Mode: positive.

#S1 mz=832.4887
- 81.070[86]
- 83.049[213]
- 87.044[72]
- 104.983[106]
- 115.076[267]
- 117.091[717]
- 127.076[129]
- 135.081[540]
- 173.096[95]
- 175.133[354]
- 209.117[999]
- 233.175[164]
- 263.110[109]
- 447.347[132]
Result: Low-mass fragments fit 135.081 C9H11O+, 127.076 C7H11O2+, 117.091 C6H13O2+, 115.076 C6H11O2+, 87.044 C4H7O2+, 83.049 C5H7O+, 81.070 C6H9+. Retention time: 9.5 min.

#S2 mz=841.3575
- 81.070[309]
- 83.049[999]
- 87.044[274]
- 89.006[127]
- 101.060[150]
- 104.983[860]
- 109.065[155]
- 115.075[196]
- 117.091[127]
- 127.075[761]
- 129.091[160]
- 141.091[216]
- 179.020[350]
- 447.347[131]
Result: Low-mass fragments fit 141.091 C8H13O2+, 129.091 C7H13O2+, 127.075 C7H11O2+, 117.091 C6H13O2+, 115.075 C6H11O2+, 109.065 C7H9O+, 101.060 C5H9O2+, 87.044 C4H7O2+, 83.049 C5H7O+, 81.070 C6H9+. Retention time: 9.5 min.

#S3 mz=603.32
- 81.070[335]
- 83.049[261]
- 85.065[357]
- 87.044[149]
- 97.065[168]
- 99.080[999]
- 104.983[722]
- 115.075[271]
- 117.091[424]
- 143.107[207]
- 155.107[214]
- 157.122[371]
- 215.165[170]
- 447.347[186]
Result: Low-mass fragments fit 157.122 C9H17O2+, 155.107 C9H15O2+, 143.107 C8H15O2+, 117.091 C6H13O2+, 115.075 C6H11O2+, 99.080 C6H11O+, 97.065 C6H9O+, 87.044 C4H7O2+, 85.065 C5H9O+, 83.049 C5H7O+, 81.070 C6H9+. Retention time: 9.5 min.

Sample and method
Source given for the study: environmental samples
Acquired on: Q Exactive
Preparation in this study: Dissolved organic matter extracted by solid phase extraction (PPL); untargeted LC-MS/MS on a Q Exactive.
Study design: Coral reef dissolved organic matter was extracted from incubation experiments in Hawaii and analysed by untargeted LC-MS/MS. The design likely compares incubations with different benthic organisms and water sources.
Sample metadata: material: coral reef dissolved organic matter (PPL extract); extract: solid phase extraction PPL; setting: coral reef incubation experiment
Study: Coral reef DOM - REACTOME Hawaii 2017
Repository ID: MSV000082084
